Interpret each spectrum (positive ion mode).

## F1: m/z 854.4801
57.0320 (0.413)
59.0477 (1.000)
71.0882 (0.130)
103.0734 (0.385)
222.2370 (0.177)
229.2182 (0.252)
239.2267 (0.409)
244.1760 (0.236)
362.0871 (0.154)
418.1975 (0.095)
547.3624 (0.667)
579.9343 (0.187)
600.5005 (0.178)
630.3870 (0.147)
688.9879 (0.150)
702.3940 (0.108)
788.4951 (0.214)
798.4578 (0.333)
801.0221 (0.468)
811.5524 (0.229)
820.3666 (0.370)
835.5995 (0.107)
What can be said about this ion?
Low-mass fragments fit 59.0477 C3H7O+, 57.0320 C3H5O+. Retention time: 3.1 min.

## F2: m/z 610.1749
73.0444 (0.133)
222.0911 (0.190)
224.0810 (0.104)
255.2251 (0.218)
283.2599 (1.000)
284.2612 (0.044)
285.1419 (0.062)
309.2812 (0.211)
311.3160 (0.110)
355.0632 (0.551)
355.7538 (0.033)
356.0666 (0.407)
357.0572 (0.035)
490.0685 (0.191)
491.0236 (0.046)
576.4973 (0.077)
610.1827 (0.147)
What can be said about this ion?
Reads as siloxane background ion. A better scan would help confirm this. (p = 0.84). Retention time: 3.7 min.

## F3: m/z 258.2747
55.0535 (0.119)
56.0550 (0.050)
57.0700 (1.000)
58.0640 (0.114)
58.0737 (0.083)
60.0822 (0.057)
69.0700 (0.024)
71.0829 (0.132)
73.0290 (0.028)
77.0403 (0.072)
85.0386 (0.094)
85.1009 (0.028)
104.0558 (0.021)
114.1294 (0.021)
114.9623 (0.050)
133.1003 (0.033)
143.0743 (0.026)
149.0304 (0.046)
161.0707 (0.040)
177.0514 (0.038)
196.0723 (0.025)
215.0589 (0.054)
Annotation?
Low-mass fragments fit 58.0640 C3H8N+, 57.0700 C4H9+, 55.0535 C4H7+. Retention time: 2.2 min.

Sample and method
Species: Antarctic bacteria
Mass spectrometer: Agilent QTOF
Preparation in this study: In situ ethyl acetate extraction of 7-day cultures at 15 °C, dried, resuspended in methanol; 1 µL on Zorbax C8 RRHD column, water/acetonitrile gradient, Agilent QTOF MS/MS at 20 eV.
Sample: treatment: sodium nitroprusside (SNP); medium: M1
Study: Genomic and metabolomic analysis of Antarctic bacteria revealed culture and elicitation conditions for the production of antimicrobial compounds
